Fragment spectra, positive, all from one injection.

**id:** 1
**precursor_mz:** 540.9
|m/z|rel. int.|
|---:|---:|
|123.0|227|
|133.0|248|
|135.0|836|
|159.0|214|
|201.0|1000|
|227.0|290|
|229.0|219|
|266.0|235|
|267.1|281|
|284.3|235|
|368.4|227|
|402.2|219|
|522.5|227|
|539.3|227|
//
Likely inorganic or metal-containing ion. Eluted at 11.4 min.

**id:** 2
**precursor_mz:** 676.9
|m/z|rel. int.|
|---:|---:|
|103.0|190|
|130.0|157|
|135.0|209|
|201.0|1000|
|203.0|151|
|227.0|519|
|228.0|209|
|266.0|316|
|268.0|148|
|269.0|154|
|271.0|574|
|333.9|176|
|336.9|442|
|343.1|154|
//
Likely inorganic or metal-containing ion. Eluted at 11.5 min.

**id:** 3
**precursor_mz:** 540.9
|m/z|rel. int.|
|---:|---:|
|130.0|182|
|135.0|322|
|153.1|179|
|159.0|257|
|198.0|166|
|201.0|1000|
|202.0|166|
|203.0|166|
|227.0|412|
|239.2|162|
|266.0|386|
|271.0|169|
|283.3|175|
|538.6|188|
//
Likely inorganic or metal-containing ion. Eluted at 11.4 min.

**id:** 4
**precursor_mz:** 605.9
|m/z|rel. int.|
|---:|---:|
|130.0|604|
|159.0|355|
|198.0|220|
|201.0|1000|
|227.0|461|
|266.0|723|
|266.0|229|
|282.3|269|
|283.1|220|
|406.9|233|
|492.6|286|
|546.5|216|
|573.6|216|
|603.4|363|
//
Likely inorganic or metal-containing ion. Eluted at 11.3 min.

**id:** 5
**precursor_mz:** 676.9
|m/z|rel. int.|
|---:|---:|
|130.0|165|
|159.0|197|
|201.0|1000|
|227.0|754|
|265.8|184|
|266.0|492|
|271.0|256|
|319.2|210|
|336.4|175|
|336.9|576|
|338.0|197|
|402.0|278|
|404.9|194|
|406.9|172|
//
Likely inorganic or metal-containing ion. Eluted at 11.5 min.

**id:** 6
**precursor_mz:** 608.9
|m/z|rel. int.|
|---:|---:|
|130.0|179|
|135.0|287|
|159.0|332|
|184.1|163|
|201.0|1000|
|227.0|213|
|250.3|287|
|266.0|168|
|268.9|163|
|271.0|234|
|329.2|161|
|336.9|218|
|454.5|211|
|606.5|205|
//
Likely inorganic or metal-containing ion. Eluted at 11.3 min.

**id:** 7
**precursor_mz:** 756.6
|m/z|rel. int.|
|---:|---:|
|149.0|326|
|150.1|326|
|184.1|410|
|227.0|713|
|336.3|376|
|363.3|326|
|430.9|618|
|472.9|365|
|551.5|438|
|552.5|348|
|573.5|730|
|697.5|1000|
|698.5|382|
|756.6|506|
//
Ion formula probably C42H79NO8P+. This scan alone may not settle the call. Eluted at 11.4 min.

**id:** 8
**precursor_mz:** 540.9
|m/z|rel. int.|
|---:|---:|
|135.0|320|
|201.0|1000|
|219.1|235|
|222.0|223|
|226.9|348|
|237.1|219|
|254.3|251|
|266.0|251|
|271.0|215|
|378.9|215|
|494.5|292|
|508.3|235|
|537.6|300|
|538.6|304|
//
Likely inorganic or metal-containing ion. Eluted at 11.1 min.

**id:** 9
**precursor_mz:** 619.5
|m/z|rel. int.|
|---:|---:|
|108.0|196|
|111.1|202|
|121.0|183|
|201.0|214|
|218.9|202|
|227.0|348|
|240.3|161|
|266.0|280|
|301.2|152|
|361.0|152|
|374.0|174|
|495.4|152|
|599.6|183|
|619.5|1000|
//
Likely inorganic or metal-containing ion. Eluted at 11.0 min.

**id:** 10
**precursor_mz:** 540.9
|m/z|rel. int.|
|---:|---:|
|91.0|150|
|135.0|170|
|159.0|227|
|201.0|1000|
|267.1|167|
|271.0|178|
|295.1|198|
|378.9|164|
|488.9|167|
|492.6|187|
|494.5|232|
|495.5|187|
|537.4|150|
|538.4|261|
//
Likely inorganic or metal-containing ion. Eluted at 11.2 min.

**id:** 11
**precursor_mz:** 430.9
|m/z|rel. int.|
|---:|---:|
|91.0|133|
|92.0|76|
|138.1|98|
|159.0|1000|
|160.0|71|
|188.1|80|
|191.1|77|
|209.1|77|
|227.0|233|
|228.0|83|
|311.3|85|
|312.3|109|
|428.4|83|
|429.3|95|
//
Likely inorganic or metal-containing ion. Eluted at 11.4 min.

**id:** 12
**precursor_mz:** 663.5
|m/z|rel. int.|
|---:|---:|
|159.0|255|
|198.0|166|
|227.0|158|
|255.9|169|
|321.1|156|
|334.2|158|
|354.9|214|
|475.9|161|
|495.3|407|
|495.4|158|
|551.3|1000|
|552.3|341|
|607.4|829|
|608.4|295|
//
Ion formula probably C42H64O4P+. This scan alone may not settle the call. Eluted at 11.3 min.

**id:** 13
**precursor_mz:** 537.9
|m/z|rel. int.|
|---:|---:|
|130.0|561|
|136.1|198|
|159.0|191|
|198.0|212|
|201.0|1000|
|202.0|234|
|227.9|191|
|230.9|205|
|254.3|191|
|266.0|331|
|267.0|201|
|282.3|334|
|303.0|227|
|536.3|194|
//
Likely inorganic or metal-containing ion. Eluted at 11.5 min.

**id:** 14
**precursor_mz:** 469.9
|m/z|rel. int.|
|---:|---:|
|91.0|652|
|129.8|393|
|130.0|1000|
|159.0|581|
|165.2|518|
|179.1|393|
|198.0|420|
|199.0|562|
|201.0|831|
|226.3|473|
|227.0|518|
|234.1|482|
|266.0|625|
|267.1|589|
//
Likely inorganic or metal-containing ion. Eluted at 11.4 min.

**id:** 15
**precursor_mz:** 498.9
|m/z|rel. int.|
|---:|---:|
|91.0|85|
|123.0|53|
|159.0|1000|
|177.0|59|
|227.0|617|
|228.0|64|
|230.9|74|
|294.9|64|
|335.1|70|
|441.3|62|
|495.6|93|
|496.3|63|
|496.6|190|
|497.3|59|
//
Likely inorganic or metal-containing ion. This scan alone may not settle the call. Eluted at 11.6 min.

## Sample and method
Species: Homo sapiens
MS platform: maXis
Run details: material: sputum; extract: ethyl acetate then methanol; clinical group: cystic fibrosis; method: Bruker maXis qTOF, positive mode, LC-MS/MS
Title: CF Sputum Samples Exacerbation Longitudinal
Keywords: cystic fibrosis, sputum
